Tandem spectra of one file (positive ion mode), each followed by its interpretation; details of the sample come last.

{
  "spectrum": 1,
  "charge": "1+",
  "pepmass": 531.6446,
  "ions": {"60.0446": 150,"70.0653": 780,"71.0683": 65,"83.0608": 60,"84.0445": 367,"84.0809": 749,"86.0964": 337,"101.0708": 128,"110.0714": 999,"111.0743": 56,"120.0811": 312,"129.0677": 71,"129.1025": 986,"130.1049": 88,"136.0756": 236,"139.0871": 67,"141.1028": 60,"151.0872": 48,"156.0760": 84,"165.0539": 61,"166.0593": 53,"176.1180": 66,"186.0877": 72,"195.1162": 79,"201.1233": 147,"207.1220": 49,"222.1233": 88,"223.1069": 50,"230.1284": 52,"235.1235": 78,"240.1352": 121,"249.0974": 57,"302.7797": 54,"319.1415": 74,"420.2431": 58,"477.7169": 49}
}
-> By mass alone: 141.1028 C7H13N2O+, 139.0871 C7H11N2O+, 136.0756 C8H10NO+, 129.1025 C6H13N2O+, 120.0811 C8H10N+, 110.0714 C5H8N3+, 101.0708 C4H9N2O+, 86.0964 C5H12N+, 84.0809 C5H10N+, 84.0445 C4H6NO+, 83.0608 C4H7N2+, 70.0653 C4H8N+, 60.0446 C2H6NO+. No confident formula. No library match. The spectrum may be mixed. Retention time: 318 s. Collision energy 32.

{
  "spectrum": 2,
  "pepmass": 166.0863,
  "ions": {"58.9428": 21,"67.0545": [42, "C5H7+ (loss of C4H5NO2)"],"72.9372": 50,"73.9375": 25,"74.9374": 24,"74.9527": 20,"84.9598": 137,"88.9325": 18,"88.9529": 31,"88.9681": 18,"89.9696": 18,"90.9484": 34,"91.9390": 52,"92.9479": 23,"102.9700": 20,"103.0542": 24,"104.9481": 171,"104.9634": 82,"105.9651": 102,"106.9637": 212,"107.0495": 19,"118.9429": 19,"119.9439": 24,"120.0499": 18,"120.0810": [999, "C8H10N+ (loss of CH2O2)"],"120.9435": 18,"123.9753": 23,"124.0481": 37,"131.0495": 32,"133.9609": 52,"134.9592": 19,"138.0550": [158, "C7H8NO2+ (loss of C2H4)"],"149.0603": 18,"151.9716": 46,"152.9691": 40,"166.0875": [72, "C9H12NO2+ precursor"]}
}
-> Composition C9H12NO2+; not identified further. (p = 1.00) The spectrum may be mixed. Retention time: 318 s. Collision energy 32.
Structure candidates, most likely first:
- 0.26 Cinnamic acid, O=C(O)C=Cc1ccccc1 as [M+NH4]+
- 0.11 Phenylalanine, NC(Cc1ccccc1)C(=O)O as [M+H]+
- 0.63 none of these

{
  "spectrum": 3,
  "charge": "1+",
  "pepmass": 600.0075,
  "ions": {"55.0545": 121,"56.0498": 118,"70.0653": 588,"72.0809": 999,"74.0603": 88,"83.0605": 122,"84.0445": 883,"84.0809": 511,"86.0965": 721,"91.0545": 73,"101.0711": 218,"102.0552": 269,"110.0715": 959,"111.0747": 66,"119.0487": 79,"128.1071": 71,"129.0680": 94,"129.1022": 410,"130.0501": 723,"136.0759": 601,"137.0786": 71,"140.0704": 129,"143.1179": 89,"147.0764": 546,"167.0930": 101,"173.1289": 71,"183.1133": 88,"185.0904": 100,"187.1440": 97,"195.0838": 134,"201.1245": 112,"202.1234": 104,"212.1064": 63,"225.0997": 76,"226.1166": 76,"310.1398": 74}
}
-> By mass alone: 173.1289 C8H17N2O2+, 167.0930 C7H11N4O+, 147.0764 C5H11N2O3+, 143.1179 C7H15N2O+, 140.0704 C7H10NO2+, 136.0759 C8H10NO+, 130.0501 C5H8NO3+, 129.1022 C6H13N2O+, 128.1071 C7H14NO+, 110.0715 C5H8N3+, 102.0552 C4H8NO2+, 101.0711 C4H9N2O+, 91.0545 C7H7+, 86.0965 C5H12N+, 84.0809 C5H10N+, 84.0445 C4H6NO+, 83.0605 C4H7N2+, 74.0603 C3H8NO+, 72.0809 C4H10N+, 70.0653 C4H8N+, 56.0498 C3H6N+, 55.0545 C4H7+. No confident formula. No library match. Retention time: 319 s. Collision energy 32.

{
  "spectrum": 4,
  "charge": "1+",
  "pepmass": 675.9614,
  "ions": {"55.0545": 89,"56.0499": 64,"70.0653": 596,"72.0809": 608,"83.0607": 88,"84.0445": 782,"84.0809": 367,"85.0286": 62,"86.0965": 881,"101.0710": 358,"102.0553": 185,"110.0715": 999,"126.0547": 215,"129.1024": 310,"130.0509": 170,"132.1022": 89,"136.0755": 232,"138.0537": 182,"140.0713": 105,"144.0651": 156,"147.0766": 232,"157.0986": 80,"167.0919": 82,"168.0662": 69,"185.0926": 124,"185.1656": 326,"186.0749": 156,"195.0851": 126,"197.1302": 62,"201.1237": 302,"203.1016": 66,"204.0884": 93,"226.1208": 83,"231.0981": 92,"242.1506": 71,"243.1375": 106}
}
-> By mass alone: 168.0662 C8H10NO3+, 167.0919 C6H15O5+, 147.0766 C5H11N2O3+, 144.0651 C6H10NO3+, 140.0713 C7H10NO2+, 136.0755 C8H10NO+, 132.1022 C6H14NO2+, 129.1024 C6H13N2O+, 126.0547 C6H8NO2+, 110.0715 C5H8N3+, 102.0553 C4H8NO2+, 101.0710 C4H9N2O+, 86.0965 C5H12N+, 85.0286 C4H5O2+, 84.0809 C5H10N+, 84.0445 C4H6NO+, 83.0607 C4H7N2+, 72.0809 C4H10N+, 70.0653 C4H8N+, 56.0499 C3H6N+, 55.0545 C4H7+. No confident formula. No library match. The spectrum may be mixed. Retention time: 320 s. Collision energy 32.

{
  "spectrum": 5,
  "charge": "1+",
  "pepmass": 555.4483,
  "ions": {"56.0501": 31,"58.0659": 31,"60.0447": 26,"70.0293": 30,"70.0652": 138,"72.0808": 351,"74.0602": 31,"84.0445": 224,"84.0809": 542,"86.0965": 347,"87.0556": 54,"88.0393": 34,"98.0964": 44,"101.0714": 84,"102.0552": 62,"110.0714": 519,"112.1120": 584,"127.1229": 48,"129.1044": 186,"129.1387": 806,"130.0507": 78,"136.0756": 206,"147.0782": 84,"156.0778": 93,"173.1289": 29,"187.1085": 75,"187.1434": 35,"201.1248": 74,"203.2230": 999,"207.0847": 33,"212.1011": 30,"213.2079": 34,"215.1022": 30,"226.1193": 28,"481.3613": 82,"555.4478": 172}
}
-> By mass alone: 136.0756 C8H10NO+, 129.1387 C7H17N2+, 112.1120 C7H14N+, 110.0714 C5H8N3+, 102.0552 C4H8NO2+, 101.0714 C4H9N2O+, 87.0556 C3H7N2O+, 86.0965 C5H12N+, 84.0809 C5H10N+, 84.0445 C4H6NO+, 72.0808 C4H10N+, 70.0652 C4H8N+. Tentative formulas, best first: C30H59N4O5+, score 0.25. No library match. Retention time: 321 s. Collision energy 32.

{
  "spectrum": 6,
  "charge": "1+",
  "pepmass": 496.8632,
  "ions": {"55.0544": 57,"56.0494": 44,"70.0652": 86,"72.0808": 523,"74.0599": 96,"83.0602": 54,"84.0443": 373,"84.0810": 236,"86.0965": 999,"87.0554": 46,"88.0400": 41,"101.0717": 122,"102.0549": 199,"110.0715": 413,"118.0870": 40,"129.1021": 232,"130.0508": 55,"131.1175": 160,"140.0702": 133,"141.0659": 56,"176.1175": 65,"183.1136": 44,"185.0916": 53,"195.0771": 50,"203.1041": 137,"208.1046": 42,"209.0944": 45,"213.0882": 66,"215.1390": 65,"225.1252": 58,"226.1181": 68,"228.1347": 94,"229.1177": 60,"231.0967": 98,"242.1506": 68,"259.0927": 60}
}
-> By mass alone: 141.0659 C6H9N2O2+, 129.1021 C6H13N2O+, 110.0715 C5H8N3+, 102.0549 C4H8NO2+, 86.0965 C5H12N+, 84.0810 C5H10N+, 84.0443 C4H6NO+, 83.0602 C4H7N2+, 74.0599 C3H8NO+, 72.0808 C4H10N+, 70.0652 C4H8N+, 55.0544 C4H7+. No confident formula. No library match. Retention time: 321 s. Collision energy 32.

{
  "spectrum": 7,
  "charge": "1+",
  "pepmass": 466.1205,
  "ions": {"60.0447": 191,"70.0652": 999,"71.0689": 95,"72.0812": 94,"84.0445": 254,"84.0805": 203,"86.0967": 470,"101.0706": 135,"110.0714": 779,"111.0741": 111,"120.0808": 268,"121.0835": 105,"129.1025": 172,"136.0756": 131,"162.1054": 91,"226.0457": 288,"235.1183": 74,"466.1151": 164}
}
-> By mass alone: 136.0756 C8H10NO+, 129.1025 C6H13N2O+, 120.0808 C8H10N+, 110.0714 C5H8N3+, 101.0706 C4H9N2O+, 86.0967 C5H12N+, 84.0805 C5H10N+, 84.0445 C4H6NO+, 72.0812 C4H10N+, 70.0652 C4H8N+, 60.0447 C2H6NO+. No confident formula. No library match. Retention time: 321 s. Collision energy 32.

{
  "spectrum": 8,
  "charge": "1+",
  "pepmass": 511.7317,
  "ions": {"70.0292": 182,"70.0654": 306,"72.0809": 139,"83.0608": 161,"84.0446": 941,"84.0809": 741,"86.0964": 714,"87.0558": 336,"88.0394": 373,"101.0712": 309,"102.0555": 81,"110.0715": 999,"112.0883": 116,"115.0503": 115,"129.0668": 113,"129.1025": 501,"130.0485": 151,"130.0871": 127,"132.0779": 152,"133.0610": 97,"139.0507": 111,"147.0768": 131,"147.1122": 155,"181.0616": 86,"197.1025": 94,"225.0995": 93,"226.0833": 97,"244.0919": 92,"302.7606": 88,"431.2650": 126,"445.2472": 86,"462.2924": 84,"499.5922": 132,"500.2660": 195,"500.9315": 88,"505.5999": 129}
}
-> By mass alone: 147.0768 C5H11N2O3+, 139.0507 C6H7N2O2+, 129.1025 C6H13N2O+, 115.0503 C4H7N2O2+, 110.0715 C5H8N3+, 102.0555 C4H8NO2+, 101.0712 C4H9N2O+, 88.0394 C3H6NO2+, 87.0558 C3H7N2O+, 86.0964 C5H12N+, 84.0809 C5H10N+, 84.0446 C4H6NO+, 83.0608 C4H7N2+, 72.0809 C4H10N+, 70.0654 C4H8N+, 70.0292 C3H4NO+. No confident formula. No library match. The spectrum may be mixed. Retention time: 321 s. Collision energy 32.

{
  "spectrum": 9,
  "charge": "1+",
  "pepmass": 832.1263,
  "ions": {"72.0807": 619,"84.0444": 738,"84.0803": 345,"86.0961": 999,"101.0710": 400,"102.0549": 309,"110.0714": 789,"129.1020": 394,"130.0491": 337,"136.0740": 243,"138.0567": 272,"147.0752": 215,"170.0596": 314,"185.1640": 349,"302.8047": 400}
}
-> By mass alone: 129.1020 C6H13N2O+, 110.0714 C5H8N3+, 102.0549 C4H8NO2+, 101.0710 C4H9N2O+, 86.0961 C5H12N+, 84.0803 C5H10N+, 84.0444 C4H6NO+, 72.0807 C4H10N+. No confident formula. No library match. Retention time: 322 s. Collision energy 32.

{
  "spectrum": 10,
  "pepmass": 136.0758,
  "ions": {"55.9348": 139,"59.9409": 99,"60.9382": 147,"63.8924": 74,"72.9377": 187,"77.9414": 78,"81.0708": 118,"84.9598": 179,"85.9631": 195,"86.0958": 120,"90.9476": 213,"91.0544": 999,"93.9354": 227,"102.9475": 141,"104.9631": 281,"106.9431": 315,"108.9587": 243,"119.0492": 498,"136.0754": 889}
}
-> Composition C8H10NO+; not identified further. Possibly formed in the source. The spectrum may be mixed. Retention time: 322 s. Collision energy 32.

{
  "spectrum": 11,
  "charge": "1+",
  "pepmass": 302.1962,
  "ions": {"60.0810": [76, "C3H10N+"],"67.0548": 11,"85.0285": [291, "C4H5O2+"],"95.0856": [734, "C7H11+"],"113.0965": 11,"123.0805": [173, "C8H11O+ (loss of C7H17NO4)"],"141.0912": [186, "C8H13O2+ (loss of C7H15NO3)"],"144.1017": [40, "C7H14NO2+ (loss of C8H14O3)"],"159.1019": 23,"225.1113": 12,"243.1230": [88, "C12H19O5+ (loss of C3H9N)"],"302.1963": [999, "C15H28NO5+ precursor"]}
}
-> A weak lead: CAR 8:1;O, C15H27NO5, [M+H]+. (p = 0.54). Retention time: 322 s. Collision energy 32.

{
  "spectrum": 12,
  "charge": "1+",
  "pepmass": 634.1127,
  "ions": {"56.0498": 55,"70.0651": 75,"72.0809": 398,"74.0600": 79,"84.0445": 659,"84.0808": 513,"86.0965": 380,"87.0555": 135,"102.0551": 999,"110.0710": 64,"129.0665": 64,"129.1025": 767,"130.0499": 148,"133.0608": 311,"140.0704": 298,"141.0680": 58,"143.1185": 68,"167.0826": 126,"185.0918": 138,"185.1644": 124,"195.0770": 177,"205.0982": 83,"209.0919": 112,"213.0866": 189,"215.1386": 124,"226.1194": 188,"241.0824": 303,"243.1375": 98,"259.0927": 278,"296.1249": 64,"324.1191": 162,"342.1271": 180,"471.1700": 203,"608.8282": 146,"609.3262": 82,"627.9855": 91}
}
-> By mass alone: 143.1185 C7H15N2O+, 140.0704 C7H10NO2+, 130.0499 C5H8NO3+, 129.1025 C6H13N2O+, 129.0665 C5H9N2O2+, 110.0710 C5H8N3+, 102.0551 C4H8NO2+, 87.0555 C3H7N2O+, 86.0965 C5H12N+, 84.0808 C5H10N+, 84.0445 C4H6NO+, 74.0600 C3H8NO+, 72.0809 C4H10N+, 70.0651 C4H8N+, 56.0498 C3H6N+. No confident formula. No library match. The spectrum may be mixed. Retention time: 323 s. Collision energy 32.

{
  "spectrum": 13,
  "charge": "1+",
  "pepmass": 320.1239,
  "ions": {"70.0285": 12,"88.0394": [93, "C3H6NO2+"],"97.0396": 19,"118.0647": 12,"130.0654": [261, "C9H8N+ (loss of C6H10N2O5)"],"132.0809": [103, "C9H10N+ (loss of C6H8N2O5)"],"143.0454": [145, "C5H7N2O3+ (loss of C10H11NO2)"],"144.0809": 40,"146.0603": [191, "C9H8NO+ (loss of C6H10N2O4)"],"158.0842": 45,"159.0918": [109, "C10H11N2+ (loss of C5H7NO5)"],"169.0757": 36,"170.0611": [48, "C11H8NO+ (loss of C4H10N2O4)"],"171.0907": 22,"187.0873": 34,"188.0708": [999, "C11H10NO2+ (loss of C4H8N2O3)"],"199.0868": 15,"205.0973": [352, "C11H13N2O2+ (loss of C4H5NO3)"],"211.0866": 12,"215.0831": 21,"225.0655": 15,"239.0815": 34,"243.0766": [88, "C13H11N2O3+ (loss of C2H7NO2)"],"256.1094": 32,"257.0916": 20,"260.1024": [66, "C13H14N3O3+ (loss of C2H4O2)"],"267.0759": 12,"274.1187": [209, "C14H16N3O3+ (loss of CH2O2)"],"284.1033": [47, "C15H14N3O3+ (loss of 2 H2O)"],"285.0865": [141, "C15H13N2O4+ (loss of H2O + NH3)"],"302.1139": [131, "C15H16N3O4+ (loss of H2O)"],"320.1246": [232, "C15H18N3O5+ precursor"]}
}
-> Tentatively aspartyltryptophan, NC(CC(=O)O)C(=O)NC(Cc1c[nH]c2ccccc12)C(=O)O or a related isomer (C15H17N3O5, [M+H]+). Likely class: Carboxylic acids and derivatives. (p = 0.56). Retention time: 324 s. Collision energy 32.
Structure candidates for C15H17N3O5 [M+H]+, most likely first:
- 0.56 aspartyltryptophan, NC(CC(=O)O)C(=O)NC(Cc1c[nH]c2ccccc12)C(=O)O
- 0.04 NC(CC(=O)NC(Cc1c[nH]c2ccccc12)C(=O)O)C(=O)O
- 0.40 none of these

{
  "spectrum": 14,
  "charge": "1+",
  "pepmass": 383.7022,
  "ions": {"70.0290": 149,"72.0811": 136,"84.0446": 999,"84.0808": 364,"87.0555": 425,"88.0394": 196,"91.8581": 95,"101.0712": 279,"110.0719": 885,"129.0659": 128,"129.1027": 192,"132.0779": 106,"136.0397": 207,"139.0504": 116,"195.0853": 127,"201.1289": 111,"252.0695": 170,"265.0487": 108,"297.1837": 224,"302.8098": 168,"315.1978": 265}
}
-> By mass alone: 139.0504 C6H7N2O2+, 129.1027 C6H13N2O+, 129.0659 C5H9N2O2+, 101.0712 C4H9N2O+, 88.0394 C3H6NO2+, 87.0555 C3H7N2O+, 84.0808 C5H10N+, 84.0446 C4H6NO+, 72.0811 C4H10N+, 70.0290 C3H4NO+. No confident formula. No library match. Retention time: 324 s. Collision energy 32.

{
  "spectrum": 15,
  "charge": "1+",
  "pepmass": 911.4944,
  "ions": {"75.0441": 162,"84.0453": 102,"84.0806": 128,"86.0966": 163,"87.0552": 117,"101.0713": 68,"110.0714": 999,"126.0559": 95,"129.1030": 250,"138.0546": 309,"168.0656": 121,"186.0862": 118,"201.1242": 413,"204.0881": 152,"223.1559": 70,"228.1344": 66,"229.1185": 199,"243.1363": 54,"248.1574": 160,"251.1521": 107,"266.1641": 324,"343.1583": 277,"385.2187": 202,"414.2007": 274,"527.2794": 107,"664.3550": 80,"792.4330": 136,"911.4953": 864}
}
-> By mass alone: 168.0656 C8H10NO3+, 110.0714 C5H8N3+, 101.0713 C4H9N2O+, 87.0552 C3H7N2O+, 86.0966 C5H12N+, 84.0806 C5H10N+, 75.0441 C3H7O2+. No confident formula. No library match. Retention time: 324 s. Collision energy 32.

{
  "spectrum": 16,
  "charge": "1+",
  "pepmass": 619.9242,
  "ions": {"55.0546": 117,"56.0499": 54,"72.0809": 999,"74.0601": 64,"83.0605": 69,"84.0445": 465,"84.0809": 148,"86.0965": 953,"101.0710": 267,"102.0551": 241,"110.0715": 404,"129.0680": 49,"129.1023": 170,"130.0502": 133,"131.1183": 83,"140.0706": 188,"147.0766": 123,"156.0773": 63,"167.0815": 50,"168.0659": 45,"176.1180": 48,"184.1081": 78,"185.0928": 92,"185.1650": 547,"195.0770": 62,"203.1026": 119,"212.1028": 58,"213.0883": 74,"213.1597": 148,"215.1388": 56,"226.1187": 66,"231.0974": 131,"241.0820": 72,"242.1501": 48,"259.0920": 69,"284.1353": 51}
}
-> By mass alone: 156.0773 C6H10N3O2+, 147.0766 C5H11N2O3+, 140.0706 C7H10NO2+, 131.1183 C6H15N2O+, 130.0502 C5H8NO3+, 129.1023 C6H13N2O+, 110.0715 C5H8N3+, 102.0551 C4H8NO2+, 101.0710 C4H9N2O+, 86.0965 C5H12N+, 84.0809 C5H10N+, 84.0445 C4H6NO+, 83.0605 C4H7N2+, 74.0601 C3H8NO+, 72.0809 C4H10N+, 56.0499 C3H6N+, 55.0546 C4H7+. No confident formula. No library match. The spectrum may be mixed. Retention time: 325 s. Collision energy 32.

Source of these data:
Acquired on: Thermo Q Exactive HF-X Orbitrap
Sample: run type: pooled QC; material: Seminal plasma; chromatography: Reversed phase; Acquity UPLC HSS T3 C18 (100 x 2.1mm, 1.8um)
Title: Sperm Environmental Epigenetics and Development Study (SEEDS)
Accession: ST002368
